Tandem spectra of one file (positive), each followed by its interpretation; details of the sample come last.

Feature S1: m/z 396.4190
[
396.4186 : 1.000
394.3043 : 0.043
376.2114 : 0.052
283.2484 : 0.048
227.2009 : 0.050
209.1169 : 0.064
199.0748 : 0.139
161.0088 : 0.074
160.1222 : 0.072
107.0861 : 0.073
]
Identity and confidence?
Tentative composition C26H54NO+. A better scan would help confirm this. RT 9.4 min.

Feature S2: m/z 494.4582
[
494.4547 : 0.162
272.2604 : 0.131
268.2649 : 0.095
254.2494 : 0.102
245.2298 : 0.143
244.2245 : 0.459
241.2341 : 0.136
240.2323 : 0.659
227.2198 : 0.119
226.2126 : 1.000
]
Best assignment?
Tentative composition C31H60NO3+. A better scan would help confirm this. Some main peaks are unassigned, so the spectrum may be mixed. RT 9.4 min.

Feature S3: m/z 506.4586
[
308.2901 : 0.054
246.2325 : 0.096
245.2267 : 0.119 "C18H29+"
244.2237 : 0.202
227.2191 : 0.156
227.1243 : 0.049
226.2151 : 1.000 "C14H28NO+"
209.0668 : 0.045
125.0572 : 0.046
114.0932 : 0.045
]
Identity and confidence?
Tentative composition C32H60NO3+. Confidence 0.60. RT 9.4 min.

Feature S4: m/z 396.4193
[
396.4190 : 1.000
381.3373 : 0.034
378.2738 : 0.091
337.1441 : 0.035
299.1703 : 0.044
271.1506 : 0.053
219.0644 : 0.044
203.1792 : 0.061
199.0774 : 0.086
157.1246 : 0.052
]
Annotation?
Tentative composition C26H54NO+. A better scan would help confirm this. RT 9.5 min.

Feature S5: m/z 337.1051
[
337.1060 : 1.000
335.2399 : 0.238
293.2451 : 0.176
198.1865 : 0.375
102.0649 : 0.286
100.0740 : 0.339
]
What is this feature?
Tentative composition C18H18NaO5+. A better scan would help confirm this. RT 9.5 min.

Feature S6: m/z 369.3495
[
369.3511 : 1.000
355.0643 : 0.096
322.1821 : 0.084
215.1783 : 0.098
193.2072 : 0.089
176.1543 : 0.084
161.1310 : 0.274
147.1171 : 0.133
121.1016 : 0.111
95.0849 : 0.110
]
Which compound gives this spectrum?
Composition C27H45+; not identified further. A better scan would help confirm this. RT 9.6 min.

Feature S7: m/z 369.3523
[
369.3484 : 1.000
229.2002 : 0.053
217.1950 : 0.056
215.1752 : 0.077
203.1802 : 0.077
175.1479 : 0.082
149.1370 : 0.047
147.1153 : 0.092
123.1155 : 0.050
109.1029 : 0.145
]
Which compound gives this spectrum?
Tentative composition C27H45+. RT 9.6 min.

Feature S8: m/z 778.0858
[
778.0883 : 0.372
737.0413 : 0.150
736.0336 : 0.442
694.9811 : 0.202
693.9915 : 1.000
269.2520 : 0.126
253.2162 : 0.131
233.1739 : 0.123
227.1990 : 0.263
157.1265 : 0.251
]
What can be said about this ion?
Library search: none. No confident formula. RT 9.6 min.

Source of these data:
Sample origin: Homo sapiens
Acquired on: maXis
Preparation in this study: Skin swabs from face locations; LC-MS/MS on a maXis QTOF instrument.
Time: day 14, 24 hours after use
Treatment: Colgate facial cleanser
Material: facial skin swab
Project: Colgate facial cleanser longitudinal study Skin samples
Keywords: Facial cleanser, skin, temporal
